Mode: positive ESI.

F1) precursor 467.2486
strong (>30%): 467.249 [C22H35N4O7+ precursor]
medium (5-30%): 425.238 [C20H33N4O6+] 362.206 [C19H28N3O4+] 318.217 [C18H28N3O2+] 193.134 [C11H17N2O+] 191.118 [C11H15N2O+] 86.096 [C5H12N+] 84.081 [C5H10N+] 70.065 [C4H8N+]
weak (<5%): 423.258 [C21H35N4O5+] 380.217 [C19H30N3O5+] 336.227 [C18H30N3O3+] 320.195 [C17H26N3O3+] 296.161 275.175 [C16H23N2O2+] 252.170 [C13H22N3O2+] 169.097 [C8H13N2O2+] 163.087 [C9H11N2O+] 130.086 [C6H12NO2+] 129.102 [C6H13N2O+] 126.091 [C7H12NO+] 124.063 [C6H8N2O+•] 110.096 [C7H12N+] 110.071 [C5H8N3+] 102.055 [C4H8NO2+] 100.075 [C5H10NO+] 72.081 [C4H10N+] 60.044 [C2H6NO+]
ID: Ion formula probably C22H35N4O7+. Confidence 0.66. RT = 206 s.
Ranked candidates for C22H34N4O7 [M+H]+: CC(=O)NC(CCCCN=c1ccn(CCCCC(NC(C)=O)C(=O)O)c(C)c1O)C(=O)O (0.11); not listed (0.89)

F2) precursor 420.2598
strong (>30%): 420.260 [C21H34N5O4+ precursor] 329.233 [C19H29N4O+]
medium (5-30%): 375.238 [C20H31N4O3+] 374.254 [C20H32N5O2+] 314.222 [C19H28N3O+] 313.238 [C19H29N4+] 149.023 [C8H5O3+] 86.096 [C5H12N+] 84.081 [C5H10N+] 83.060 [C4H7N2+] 71.085 [C5H11+] 70.065 [C4H8N+] 57.070 [C4H9+]
weak (<5%): 391.344 376.270 [C20H34N5O2+] 361.905 331.250 243.159 214.134 [C13H16N3+] 186.101 [C11H12N3+] 129.102 [C6H13N2O+] 116.070 [C5H10NO2+] 110.071 [C5H8N3+] 100.040 [C4H6NO2+] 98.060 [C5H8NO+] 85.101 [C6H13+] 84.044 [C4H6NO+] 72.081 [C4H10N+]
ID: Ion formula probably C21H34N5O4+. Confidence 0.50. RT = 206 s

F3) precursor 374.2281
strong (>30%): 86.096 [C5H12N+]
medium (5-30%): 261.143 [C11H21N2O5+] 227.175 [C12H23N2O2+] 199.180 [C11H23N2O+] 148.061 [C5H10NO4+] 84.081 [C5H10N+] 69.070 [C5H9+]
ID: Tentatively Ile-Ile-Glu, CCC(C)C(N)C(=O)NC(C(=O)NC(CCC(=O)O)C(=O)O)C(C)CC or a related isomer (C17H31N3O6, [M+H]+). Confidence 0.51. RT = 208 s.
Ranked candidates for C17H31N3O6 [M+H]+: Ile-Ile-Glu, CCC(C)C(N)C(=O)NC(C(=O)NC(CCC(=O)O)C(=O)O)C(C)CC (0.17); Leu-Leu-Glu, CC(C)CC(N)C(=O)NC(CC(C)C)C(=O)NC(CCC(=O)O)C(=O)O (0.10); Ile-Leu-Glu, CCC(C)C(N)C(=O)NC(CC(C)C)C(=O)NC(CCC(=O)O)C(=O)O (0.07); Leu-Ile-Glu, CCC(C)C(NC(=O)C(N)CC(C)C)C(=O)NC(CCC(=O)O)C(=O)O (0.05); not listed (0.61)

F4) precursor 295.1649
strong (>30%): 295.165 [C15H23N2O4+ precursor] 195.113 [C10H15N2O2+]
medium (5-30%): 166.086 [C9H12NO2+] 133.076 [C8H9N2+] 120.081 [C8H10N+] 107.049 [C7H7O+] 101.060 [C5H9O2+] 95.060 [C5H7N2+] 84.044 [C4H6NO+] 83.049 [C5H7O+] 55.054 [C4H7+]
weak (<5%): 278.175 278.103 232.096 [C13H14NO3+] 206.117 [C12H16NO2+] 186.090 [C12H12NO+] 177.102 [C10H13N2O+] 149.106 [C9H13N2+] 136.076 [C8H10NO+] 136.061 130.050 [C5H8NO3+] 121.076 [C7H9N2+] 103.054 [C8H7+] 84.081 [C5H10N+] 59.049 [C3H7O+]
ID: Ion formula probably C15H23N2O4+. Confidence 0.50. RT = 208 s

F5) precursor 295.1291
strong (>30%): 195.113 [C10H15N2O2+] 166.086 [C9H12NO2+] 133.076 [C8H9N2+] 120.081 [C8H10N+] 101.060 [C5H9O2+] 84.044 [C4H6NO+] 55.054 [C4H7+]
medium (5-30%): 278.174 232.097 [C13H14NO3+] 206.117 [C12H16NO2+] 186.091 [C12H12NO+] 177.102 [C10H13N2O+] 136.075 [C8H10NO+] 136.062 130.050 [C5H8NO3+] 121.076 [C7H9N2+] 107.049 [C7H7O+] 103.054 [C8H7+] 95.060 [C5H7N2+] 84.081 [C5H10N+] 83.049 [C5H7O+] 59.049 [C3H7O+]
weak (<5%): 131.049 [C9H7O+] 86.096 [C5H12N+]
ID: Tentatively Glutamylphenylalanine, NC(CCC(=O)NC(Cc1ccccc1)C(=O)O)C(=O)O (C14H18N2O5, [M+H]+). Confidence 0.58. RT = 208 s.
Ranked candidates for C14H18N2O5 [M+H]+: Glutamylphenylalanine, NC(CCC(=O)NC(Cc1ccccc1)C(=O)O)C(=O)O (0.58); not listed (0.42)

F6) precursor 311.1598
strong (>30%): 311.159 [C15H23N2O5+ precursor]
medium (5-30%): 211.107 [C10H15N2O3+] 193.097 [C10H13N2O2+] 149.071 [C8H9N2O+] 112.039 [C5H6NO2+] 111.055 [C5H7N2O+] 101.060 [C5H9O2+] 83.049 [C5H7O+] 55.054 [C4H7+]
weak (<5%): 293.149 [C15H21N2O4+] 211.053 175.086 [C10H11N2O+] 166.086 [C9H12NO2+] 165.048 146.027 137.071 [C7H9N2O+] 110.071 105.000 100.021 84.080 [C5H10N+] 82.065 [C5H8N+] 70.065 [C4H8N+] 59.049 [C3H7O+]
ID: Ion C15H23N2O5+, likely [M+H]+ of C15H22N2O5; structure open. Class: Carboxylic acids and derivatives. This scan alone may not settle the call. Confidence 0.87. RT = 212 s

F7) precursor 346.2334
strong (>30%): 86.096 [C5H12N+]
medium (5-30%): 328.222 [C16H30N3O4+] 233.149 [C10H21N2O4+] 227.175 [C12H23N2O2+] 199.180 [C11H23N2O+] 72.081 [C4H10N+] 70.065 [C4H8N+] 69.070 [C5H9+]
ID: Tentatively Leu-Leu-Thr, CC(C)CC(N)C(=O)NC(CC(C)C)C(=O)NC(C(=O)O)C(C)O or a related isomer (C16H31N3O5, [M+H]+). Confidence 0.51. RT = 213 s

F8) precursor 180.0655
strong (>30%): 120.081 105.033 [C7H5O+ benzoyl]
medium (5-30%): 95.049 [C6H7O+]
ID: [M+H]+ of C9H9NO3, probably Hippuric acid, O=C(O)CNC(=O)c1ccccc1. Confidence 0.74. RT = 214 s.
Ranked candidates for C9H9NO3 [M+H]+: Hippuric acid, O=C(O)CNC(=O)c1ccccc1 (0.74); not listed (0.26)

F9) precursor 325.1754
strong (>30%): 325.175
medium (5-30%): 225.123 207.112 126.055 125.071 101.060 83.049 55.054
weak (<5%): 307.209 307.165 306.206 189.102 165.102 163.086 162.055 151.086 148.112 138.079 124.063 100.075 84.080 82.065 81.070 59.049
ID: Losses from the precursor: H2O to 307.165. Candidate ion formulas, none certain: C16H25N2O5+ 0.90. If right, neutral C16H24N2O5, [M+H]+. Assuming C16H25N2O5+: main product ions: 307.165 C16H23N2O4+, 225.123 C11H17N2O3+, 207.112 C11H15N2O2+, 189.102 C11H13N2O+, 165.102 C9H13N2O+, 163.086 C9H11N2O+, 162.055 C9H8NO2+, 151.086 C8H11N2O+, 148.112 C10H14N+, 126.055 C6H8NO2+, 125.071 C6H9N2O+, 101.060 C5H9O2+, 100.075 C5H10NO+, 84.080 C5H10N+, 83.049 C5H7O+, 82.065 C5H8N+, 81.070 C6H9+, 59.049 C3H7O+, 55.054 C4H7+. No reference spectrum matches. RT = 215 s

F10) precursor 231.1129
strong (>30%): 214.143 158.096 [C11H12N+] 86.096 72.081 [C4H10N+]
medium (5-30%): 231.113 [C13H15N2O2+ precursor] 214.086 [C13H12NO2+] 188.070 [C11H10NO2+] 168.138 168.080 [C12H10N+] 146.060 [C9H8NO+] 144.081 [C10H10N+] 143.073 132.102 130.065 [C9H8N+ indolylmethyl (quinolinium)] 100.076 [C5H10NO+] 74.024 [C2H4NO2+] 69.070 [C5H9+] 56.050 [C3H6N+] 55.054 [C4H7+]
weak (<5%): 154.065 [C11H8N+] 118.086 112.075 [C6H10NO+] 70.065 [C4H8N+]
ID: [M+H]+ of C13H14N2O2, probably Tetrahydroharman-3-carboxylic acid, CC1NC(C(=O)O)Cc2c1[nH]c1ccccc21. Class: Harmala alkaloids. Confidence 0.80. RT = 216 s.
Ranked candidates for C13H14N2O2 [M+H]+: Tetrahydroharman-3-carboxylic acid, CC1NC(C(=O)O)Cc2c1[nH]c1ccccc21 (0.80); CC1c2c([nH]c3ccccc23)CNC1C(=O)O (0.03); not listed (0.17)

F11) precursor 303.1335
strong (>30%): 303.133 [C16H19N2O4+ precursor] 285.123 [C16H17N2O3+] 195.091 [C13H11N2+]
medium (5-30%): 207.092 [C14H11N2+] 86.096 [C5H12N+] 84.081 [C5H10N+] 72.081 [C4H10N+]
weak (<5%): 225.102 [C14H13N2O+] 206.083 199.179 70.065 [C4H8N+] 61.028 [C2H5O2+]
ID: Tentatively Aspergillspin B, OCC(O)C(O)CC(O)c1nccc2c1[nH]c1ccccc12 (C16H18N2O4, [M+H]+). Class: Harmala alkaloids. Confidence 0.69. RT = 216 s.
Ranked candidates for C16H18N2O4 [M+H]+: Aspergillspin B, OCC(O)C(O)CC(O)c1nccc2c1[nH]c1ccccc12 (0.69); not listed (0.31)

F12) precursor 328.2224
strong (>30%): 213.159 [C11H21N2O2+] 185.165 [C10H21N2O+] 116.070 [C5H10NO2+] 86.096 [C5H12N+] 72.081 [C4H10N+] 70.065 [C4H8N+]
medium (5-30%): 328.222 [C16H30N3O4+ precursor] 110.071 [C5H8N3+] 103.039 [C4H7O3+] 69.070 [C5H9+] 55.054 [C4H7+]
weak (<5%): 215.139 [C10H19N2O3+]
ID: Tentatively Leu-Val-Pro, CC(C)CC(N)C(=O)NC(C(=O)N1CCCC1C(=O)O)C(C)C or a related isomer (C16H29N3O4, [M+H]+). Class: Carboxylic acids and derivatives. Confidence 0.52. RT = 217 s.
Ranked candidates for C16H29N3O4 [M+H]+: Ile-Val-Pro, CCC(C)C(N)C(=O)NC(C(=O)N1CCCC1C(=O)O)C(C)C (0.10); Val-Ile-Pro, CCC(C)C(NC(=O)C(N)C(C)C)C(=O)N1CCCC1C(=O)O (0.08); Leu-Val-Pro, CC(C)CC(N)C(=O)NC(C(=O)N1CCCC1C(=O)O)C(C)C (0.06); Val-Leu-Pro, CC(C)CC(NC(=O)C(N)C(C)C)C(=O)N1CCCC1C(=O)O (0.04); not listed (0.72)

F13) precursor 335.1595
strong (>30%): 335.159 [C17H23N2O5+ precursor] 235.107 [C12H15N2O3+]
medium (5-30%): 135.055 [C7H7N2O+] 101.060 [C5H9O2+] 83.049 [C5H7O+] 70.065 [C4H8N+] 55.054 [C4H7+]
weak (<5%): 275.140 189.101 [C11H13N2O+] 188.070 [C11H10NO2+] 146.060 [C9H8NO+] 144.080 [C10H10N+] 120.081 [C8H10N+] 86.096 [C5H12N+] 84.081 [C5H10N+] 72.081 [C4H10N+] 60.056 59.049 [C3H7O+]
ID: Ion formula probably C17H23N2O5+. This ion alone may not settle the call. Confidence 0.63. RT = 217 s

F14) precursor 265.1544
strong (>30%): 265.154 [C14H21N2O3+ precursor] 248.128 [C14H18NO3+] 120.081 [C8H10N+ phenylalanine immonium] 100.075 [C5H10NO+ from *C(=O)CCCCN] 72.081 [C4H10N+ from *CCCCN]
medium (5-30%): 202.122 [C13H16NO+] 166.086 [C9H12NO2+ from *NC(Cc1ccccc1)C(=O)O] 131.049 [C9H7O+] 122.071 107.049 [C7H7O+] 103.054 [C8H7+] 56.050 [C3H6N+] 55.054 [C4H7+]
ID: [M+H]+ of C14H20N2O3, probably 2-(5-aminopentanoylamino)-3-phenylpropanoic acid, NCCCCC(=O)NC(Cc1ccccc1)C(=O)O. Confidence 0.72. RT = 218 s.
Ranked candidates for C14H20N2O3 [M+H]+: 2-(5-aminopentanoylamino)-3-phenylpropanoic acid, NCCCCC(=O)NC(Cc1ccccc1)C(=O)O (0.72); not listed (0.28)

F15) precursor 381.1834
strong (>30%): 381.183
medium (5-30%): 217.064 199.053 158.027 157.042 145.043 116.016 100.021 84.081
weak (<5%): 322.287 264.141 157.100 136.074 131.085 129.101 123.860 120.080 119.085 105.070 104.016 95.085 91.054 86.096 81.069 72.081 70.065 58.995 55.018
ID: Candidate ion formulas, none certain: C19H29N2O4S+ 0.70. If right, neutral C19H28N2O4S, [M+H]+. Assuming C19H29N2O4S+: peaks explained: 264.141 C15H22NOS+, 217.064 C8H13N2O3S+, 158.027 C6H8NO2S+, 157.042 C6H9N2OS+, 145.043 C5H9N2OS+, 136.074 C8H10NO+, 131.085 C10H11+, 129.101 C6H13N2O+, 120.080 C8H10N+, 119.085 C9H11+, 116.016 C4H6NOS+, 105.070 C8H9+, 104.016 C3H6NOS+, 100.021 C4H6NS+, 95.085 C7H11+, 91.054 C7H7+, 86.096 C5H12N+, 84.081 C5H10N+, 81.069 C6H9+, 72.081 C4H10N+, 70.065 C4H8N+, 58.995 C2H3S+, 55.018 C3H3O+. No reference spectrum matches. RT = 219 s

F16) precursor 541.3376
strong (>30%): 541.338 [C30H45N4O5+ precursor] 191.070 [C11H11O3+] 112.112 [C7H14N+]
medium (5-30%): 377.253 [C20H33N4O3+] 248.128 [C14H18NO3+] 163.075 [C10H11O2+] 155.118 [C8H15N2O+] 151.075 [C9H11O2+] 148.052 129.138 [C7H17N2+] 107.049 [C7H7O+] 98.096 [C6H12N+] 86.096 [C5H12N+] 84.081 [C5H10N+] 72.081 [C4H10N+] 70.065 [C4H8N+]
weak (<5%): 129.102 [C6H13N2O+] 110.071 [C5H8N3+] 58.065 [C3H8N+]
ID: Ion C30H45N4O5+, likely [M+H]+ of C30H44N4O5; structure open. Confidence 0.88. RT = 220 s

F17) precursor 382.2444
strong (>30%): 110.071 [C5H8N3+]
medium (5-30%): 382.243 [C18H32N5O4+ precursor] 251.150 [C12H19N4O2+] 223.155 [C11H19N4O+] 178.133 [C10H16N3+] 95.060 [C5H7N2+] 93.045 [C5H5N2+] 86.096 [C5H12N+] 83.060 [C4H7N2+]
weak (<5%): 138.066 [C6H8N3O+] 84.081 [C5H10N+]
ID: Tentatively CCC(C)C(N)C(=O)NC(Cc1cnc[nH]1)C(=O)NC(CC(C)C)C(=O)O or a related isomer (C18H31N5O4, [M+H]+). Class: Polypeptides. Confidence 0.52. RT = 220 s.
Ranked candidates for C18H31N5O4 [M+H]+: CC(C)CC(N)C(=O)NC(Cc1cnc[nH]1)C(=O)NC(CC(C)C)C(=O)O (0.15); CCC(C)C(NC(=O)C(Cc1cnc[nH]1)NC(=O)C(N)CC(C)C)C(=O)O (0.09); CCC(C)C(N)C(=O)NC(Cc1cnc[nH]1)C(=O)NC(CC(C)C)C(=O)O (0.05); CCC(C)C(N)C(=O)NC(Cc1cnc[nH]1)C(=O)NC(C(=O)O)C(C)CC (0.04); not listed (0.67)

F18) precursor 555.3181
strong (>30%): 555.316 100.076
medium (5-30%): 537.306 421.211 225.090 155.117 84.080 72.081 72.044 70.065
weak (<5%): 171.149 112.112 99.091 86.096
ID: Losses from the precursor: H2O to 537.306. By mass alone: 155.117 C8H15N2O+, 100.076 C5H10NO+, 84.080 C5H10N+, 72.081 C4H10N+, 72.044 C3H6NO+, 70.065 C4H8N+. No confident formula. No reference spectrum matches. RT = 221 s

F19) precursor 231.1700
strong (>30%): 214.143 [C11H20NO3+] 158.096 86.096 [C5H12N+] 72.081 [C4H10N+]
medium (5-30%): 231.170 [C11H23N2O3+ precursor] 214.086 188.070 168.138 [C10H18NO+] 168.081 154.065 146.060 144.080 143.073 132.102 [C6H14NO2+] 130.065 118.065 [C8H8N+] 100.075 [C5H10NO+] 74.024 [C2H4NO2+] 69.070 [C5H9+] 56.050 [C3H6N+] 55.054 [C4H7+]
weak (<5%): 157.089 118.086 [C5H12NO2+] 112.076 [C6H10NO+]
ID: Ion C11H23N2O3+, likely [M+H]+ of C11H22N2O3; structure open. Confidence 0.99. RT = 221 s.
Ranked candidates for C11H22N2O3 [M+H]+: Valylleucine, CC(C)CC(NC(=O)C(N)C(C)C)C(=O)O (0.20); ValylIsoleucine, CCC(C)C(NC(=O)C(N)C(C)C)C(=O)O (0.08); 2-(5-aminopentanoylamino)-4-methylpentanoic acid, CC(C)CC(NC(=O)CCCCN)C(=O)O (0.05); not listed (0.67)

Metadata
Source: Mus musculus
Instrument: Q Exactive
Extract: 70% methanol
Material: feces
Dataset: BAAT knockout mouse metabolome
